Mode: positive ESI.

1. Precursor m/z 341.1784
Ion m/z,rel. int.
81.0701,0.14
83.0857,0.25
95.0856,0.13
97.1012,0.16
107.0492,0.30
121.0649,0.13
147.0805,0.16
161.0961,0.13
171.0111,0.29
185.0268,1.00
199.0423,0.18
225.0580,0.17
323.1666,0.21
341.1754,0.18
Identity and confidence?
Ion formula probably C18H29O4S+. Confidence 0.76. Retention time: 559 s.
Peak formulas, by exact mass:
- 341.1754 = C18H29O4S+ (precursor)
- 225.0580 = C11H13O3S+
- 199.0423 = C9H11O3S+
- 185.0268 = C8H9O3S+
- 171.0111 = C7H7O3S+
- 161.0961 = C11H13O+
- 147.0805 = C10H11O+
- 121.0649 = C8H9O+
- 107.0492 = C7H7O+
- 97.1012 = C7H13+
- 95.0856 = C7H11+
- 83.0857 = C6H11+
- 81.0701 = C6H9+

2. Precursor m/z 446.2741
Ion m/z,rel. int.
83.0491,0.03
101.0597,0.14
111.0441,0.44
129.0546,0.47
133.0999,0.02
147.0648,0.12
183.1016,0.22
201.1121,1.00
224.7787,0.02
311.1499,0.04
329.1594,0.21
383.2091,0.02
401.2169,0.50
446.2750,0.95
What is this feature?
Ion formula probably C22H40NO8+. Confidence 0.72. Retention time: 575 s.
Peak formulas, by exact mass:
- 446.2750 = C22H40NO8+ (precursor)
- 401.2169 = C20H33O8+ (loss of C2H7N)
- 329.1594 = C16H25O7+
- 201.1121 = C10H17O4+
- 183.1016 = C10H15O3+
- 147.0648 = C6H11O4+
- 129.0546 = C6H9O3+
- 111.0441 = C6H7O2+
- 101.0597 = C5H9O2+

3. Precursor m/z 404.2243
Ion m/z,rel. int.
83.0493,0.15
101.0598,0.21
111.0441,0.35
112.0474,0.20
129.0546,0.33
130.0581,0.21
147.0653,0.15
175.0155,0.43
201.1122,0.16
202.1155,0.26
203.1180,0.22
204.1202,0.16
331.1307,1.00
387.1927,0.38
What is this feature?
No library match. No confident formula. Fragments with one fitting formula: 147.0653 C6H11O4+, 129.0546 C6H9O3+, 111.0441 C6H7O2+, 101.0598 C5H9O2+, 83.0493 C5H7O+. Retention time: 578 s.

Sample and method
Source given for the study: environmental samples
MS platform: Q Exactive
Study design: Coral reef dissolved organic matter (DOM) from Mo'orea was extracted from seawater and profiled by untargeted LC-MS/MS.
Material: seawater DOM (PPL extract)
Method: Q Exactive LC-MS/MS, PPL extract
Setting: coral reef, Mo'orea
Data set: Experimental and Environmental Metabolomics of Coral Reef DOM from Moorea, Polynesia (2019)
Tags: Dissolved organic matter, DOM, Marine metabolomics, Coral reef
